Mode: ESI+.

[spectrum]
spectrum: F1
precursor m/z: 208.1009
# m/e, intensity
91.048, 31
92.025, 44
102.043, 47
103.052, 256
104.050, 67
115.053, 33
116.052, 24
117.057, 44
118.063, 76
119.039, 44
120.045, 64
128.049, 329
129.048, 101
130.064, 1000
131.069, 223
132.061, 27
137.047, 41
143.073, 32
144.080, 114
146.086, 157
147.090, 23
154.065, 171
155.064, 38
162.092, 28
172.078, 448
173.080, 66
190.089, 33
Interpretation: Unknown. It comes off at 13.3 min.

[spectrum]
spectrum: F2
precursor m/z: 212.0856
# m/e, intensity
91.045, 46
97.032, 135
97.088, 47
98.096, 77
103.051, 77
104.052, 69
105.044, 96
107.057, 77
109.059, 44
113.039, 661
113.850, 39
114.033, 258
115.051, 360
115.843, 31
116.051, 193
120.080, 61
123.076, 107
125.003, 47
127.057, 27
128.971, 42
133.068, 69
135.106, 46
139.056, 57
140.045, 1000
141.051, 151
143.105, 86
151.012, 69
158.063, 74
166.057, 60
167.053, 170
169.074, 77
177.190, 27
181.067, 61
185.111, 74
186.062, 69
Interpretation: Fragments with one fitting formula: 120.080 C8H10N+, 105.044 C6H5N2+, 98.096 C6H12N+. It comes off at 13.7 min.

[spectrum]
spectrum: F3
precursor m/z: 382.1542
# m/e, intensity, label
96.043, 8, C5H6NO+
105.063, 10, 
107.039, 20, 
109.048, 25, C3H9O4+
110.054, 9, 
115.040, 5, 
120.043, 37, C5H4N4+•
123.112, 6, 
132.044, 10, C8H6NO+
134.045, 108, 
135.046, 13, 
140.035, 9, 
152.057, 19, C5H6N5O+
165.023, 12, C8H7NOS+•
167.029, 7, 
182.053, 51, 
183.056, 12, 
194.052, 6, 
250.112, 110, C11H16N5S+
251.116, 24, 
268.127, 6, C12H18N3O4+
287.101, 6, C15H15N2O4+ (CH9N3S lost)
292.128, 8, C14H18N3O4+ (C2H6N2S lost)
301.147, 5, 
332.105, 7, 
336.121, 6, 
345.141, 6, 
347.283, 9, 
348.112, 6, C15H18N5O3S+ (CH6O lost)
363.263, 7, 
364.145, 5, C16H22N5O3S+ (H2O lost)
365.162, 9, 
366.204, 6, 
379.247, 7, 
380.252, 39, 
382.153, 1000, precursor
Interpretation: [M+H]+ of C16H23N5O4S; best candidate, uncertain: CSc1nc(NCC=C(C)C)c2ncn(C3OC(CO)C(O)C3O)c2n1. Likely class: Purine nucleosides. Estimated probability 0.70. It comes off at 13.8 min.
Chance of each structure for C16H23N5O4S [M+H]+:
CSc1nc(NCC=C(C)C)c2ncn(C3OC(CO)C(O)C3O)c2n1: 70%
none of these: 30%

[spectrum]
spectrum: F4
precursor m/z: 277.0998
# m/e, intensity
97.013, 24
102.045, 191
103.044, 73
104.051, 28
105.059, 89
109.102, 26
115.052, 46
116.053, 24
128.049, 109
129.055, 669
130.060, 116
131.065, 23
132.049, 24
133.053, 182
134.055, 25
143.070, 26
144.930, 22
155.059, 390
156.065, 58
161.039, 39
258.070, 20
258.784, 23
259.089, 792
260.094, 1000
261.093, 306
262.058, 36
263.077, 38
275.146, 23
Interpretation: Neutral losses: H2O to 259.089. Fragments with one fitting formula: 128.049 C9H6N+. It comes off at 14.0 min.

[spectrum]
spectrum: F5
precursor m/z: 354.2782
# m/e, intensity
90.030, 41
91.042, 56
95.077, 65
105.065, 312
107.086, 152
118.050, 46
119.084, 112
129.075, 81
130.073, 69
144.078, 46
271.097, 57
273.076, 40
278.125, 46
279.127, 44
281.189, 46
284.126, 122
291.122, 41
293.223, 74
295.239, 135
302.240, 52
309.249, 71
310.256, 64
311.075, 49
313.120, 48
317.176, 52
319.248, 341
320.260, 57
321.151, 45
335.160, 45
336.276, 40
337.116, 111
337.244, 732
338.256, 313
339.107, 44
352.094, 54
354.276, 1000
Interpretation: Tentative composition C24H36NO+. Another ion of the same compound would help confirm this. It comes off at 14.4 min.

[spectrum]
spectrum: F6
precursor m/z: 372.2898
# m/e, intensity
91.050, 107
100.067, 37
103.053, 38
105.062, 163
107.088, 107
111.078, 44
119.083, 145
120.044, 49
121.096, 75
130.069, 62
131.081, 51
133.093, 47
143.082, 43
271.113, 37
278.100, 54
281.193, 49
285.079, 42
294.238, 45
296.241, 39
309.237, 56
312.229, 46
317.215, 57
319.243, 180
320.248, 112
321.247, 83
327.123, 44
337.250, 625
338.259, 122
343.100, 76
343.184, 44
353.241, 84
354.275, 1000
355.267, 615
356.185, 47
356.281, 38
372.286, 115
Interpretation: Composition C24H38NO2+; not identified further. It comes off at 14.5 min.

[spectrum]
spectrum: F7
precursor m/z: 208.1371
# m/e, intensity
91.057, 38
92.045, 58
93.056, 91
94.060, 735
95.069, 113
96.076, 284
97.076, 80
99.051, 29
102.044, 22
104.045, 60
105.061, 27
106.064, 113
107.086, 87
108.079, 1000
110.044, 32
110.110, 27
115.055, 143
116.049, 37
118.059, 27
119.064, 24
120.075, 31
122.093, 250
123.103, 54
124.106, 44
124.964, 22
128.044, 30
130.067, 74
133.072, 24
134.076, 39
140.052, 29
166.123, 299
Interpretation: No annotation. It comes off at 14.6 min.

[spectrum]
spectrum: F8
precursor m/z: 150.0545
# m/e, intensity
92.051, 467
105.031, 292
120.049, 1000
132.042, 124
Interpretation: Tentative composition C8H8NO2+. Some main peaks are unassigned, so the spectrum may be mixed. It comes off at 14.6 min.

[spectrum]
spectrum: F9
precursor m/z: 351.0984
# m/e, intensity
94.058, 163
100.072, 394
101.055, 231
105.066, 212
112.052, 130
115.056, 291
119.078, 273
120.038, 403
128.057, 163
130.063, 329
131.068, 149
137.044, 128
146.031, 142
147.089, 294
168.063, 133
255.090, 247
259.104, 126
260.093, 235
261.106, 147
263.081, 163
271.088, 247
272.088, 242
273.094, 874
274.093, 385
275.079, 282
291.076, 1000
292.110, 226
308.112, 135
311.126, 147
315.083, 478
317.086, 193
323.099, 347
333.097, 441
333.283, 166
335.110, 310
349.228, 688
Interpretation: Tentative composition C19H15N2O5+. Another ion of the same compound would help confirm this. It comes off at 14.8 min.

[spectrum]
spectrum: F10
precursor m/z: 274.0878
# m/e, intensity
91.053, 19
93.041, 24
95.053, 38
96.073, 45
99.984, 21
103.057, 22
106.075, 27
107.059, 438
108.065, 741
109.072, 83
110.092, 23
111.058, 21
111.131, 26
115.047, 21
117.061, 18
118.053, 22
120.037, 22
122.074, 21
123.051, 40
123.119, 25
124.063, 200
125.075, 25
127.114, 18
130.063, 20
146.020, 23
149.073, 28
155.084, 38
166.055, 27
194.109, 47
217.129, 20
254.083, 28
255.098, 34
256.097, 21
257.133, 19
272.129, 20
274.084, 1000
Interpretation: Fragments with one fitting formula: 155.084 C12H11+, 108.065 C3H10NO3+. It comes off at 14.9 min.

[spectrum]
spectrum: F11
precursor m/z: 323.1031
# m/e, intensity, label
167.067, 22, 
180.082, 51, 
205.080, 46, 
206.089, 70, 
263.082, 1000, C16H11N2O2+ (C2H4O2 lost)
264.083, 189, 
281.093, 537, C16H13N2O3+ (C2H2O lost)
282.095, 118, 
291.075, 381, C17H11N2O3+ (CH4O lost)
292.077, 98, 
309.086, 915, C17H13N2O4+ (CH2 lost)
310.089, 213, 
311.096, 30, 
323.102, 563, precursor
Interpretation: [M+H]+ of C18H14N2O4; best candidate, uncertain: COC(=O)c1cc2c([nH]c3ccccc32)c(-c2ccc(CO)o2)n1. Estimated probability 0.60. It comes off at 15.4 min.
Chance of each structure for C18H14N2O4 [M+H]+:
COC(=O)c1cc2c([nH]c3ccccc32)c(-c2ccc(CO)o2)n1: 60%
none of these: 40%

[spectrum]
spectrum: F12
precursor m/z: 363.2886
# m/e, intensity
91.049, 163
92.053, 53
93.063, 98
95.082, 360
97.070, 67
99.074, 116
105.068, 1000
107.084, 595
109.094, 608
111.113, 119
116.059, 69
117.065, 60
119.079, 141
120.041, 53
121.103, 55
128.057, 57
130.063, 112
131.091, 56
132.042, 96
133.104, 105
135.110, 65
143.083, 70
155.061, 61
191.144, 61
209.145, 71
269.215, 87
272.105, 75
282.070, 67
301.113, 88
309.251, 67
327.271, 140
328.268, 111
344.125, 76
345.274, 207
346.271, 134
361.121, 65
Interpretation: Composition C23H39O3+; not identified further. Some main peaks are unassigned, so the spectrum may be mixed. It comes off at 15.6 min.

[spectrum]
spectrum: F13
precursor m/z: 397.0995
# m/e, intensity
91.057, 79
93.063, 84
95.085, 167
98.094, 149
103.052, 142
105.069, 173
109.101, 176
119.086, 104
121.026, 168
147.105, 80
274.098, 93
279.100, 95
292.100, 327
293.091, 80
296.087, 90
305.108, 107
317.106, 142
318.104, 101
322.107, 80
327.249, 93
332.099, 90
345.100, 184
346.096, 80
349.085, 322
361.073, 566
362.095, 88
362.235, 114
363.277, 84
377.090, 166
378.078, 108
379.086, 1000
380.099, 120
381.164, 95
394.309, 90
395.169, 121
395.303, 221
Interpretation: Neutral losses: H2O to 379.086, HF to 377.090. Fragments with one fitting formula: 109.101 C8H13+, 95.085 C7H11+. Ranked ion formulas (unconfirmed): C18H16F3N2O5+ (75% of fragment height). It comes off at 15.7 min.

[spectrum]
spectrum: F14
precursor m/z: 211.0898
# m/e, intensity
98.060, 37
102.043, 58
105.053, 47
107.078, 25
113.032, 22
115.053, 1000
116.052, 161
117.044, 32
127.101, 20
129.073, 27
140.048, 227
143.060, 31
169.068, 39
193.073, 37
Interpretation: Ranked ion formulas (unconfirmed): C10H15N2OS+ (58% of fragment height). The first would be C10H14N2OS as [M+H]+. Under C10H15N2OS+: assigned ions: 116.052 C5H10NS+, 115.053 C9H7+. It comes off at 15.7 min.

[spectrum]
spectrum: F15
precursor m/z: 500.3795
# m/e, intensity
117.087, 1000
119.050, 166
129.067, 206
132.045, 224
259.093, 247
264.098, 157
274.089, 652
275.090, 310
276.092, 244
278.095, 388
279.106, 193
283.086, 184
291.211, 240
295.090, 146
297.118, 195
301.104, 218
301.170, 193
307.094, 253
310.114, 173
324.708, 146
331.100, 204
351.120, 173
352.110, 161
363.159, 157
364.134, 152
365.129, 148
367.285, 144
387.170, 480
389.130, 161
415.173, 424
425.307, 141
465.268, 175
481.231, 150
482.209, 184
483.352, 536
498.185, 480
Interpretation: Tentative composition C24H54NO9+. This spectrum alone may not be enough to confirm it. Some main peaks are unassigned, so the spectrum may be mixed. It comes off at 15.7 min.

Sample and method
Species: Streptomyces
Instrument: micrOTOF-Q II
Material: bacterial culture extract
Medium: A1 liquid medium
Setting: deep sea
Method: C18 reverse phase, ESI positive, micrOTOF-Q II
Insecticidal activity class: C
Extract: ethyl acetate
Study: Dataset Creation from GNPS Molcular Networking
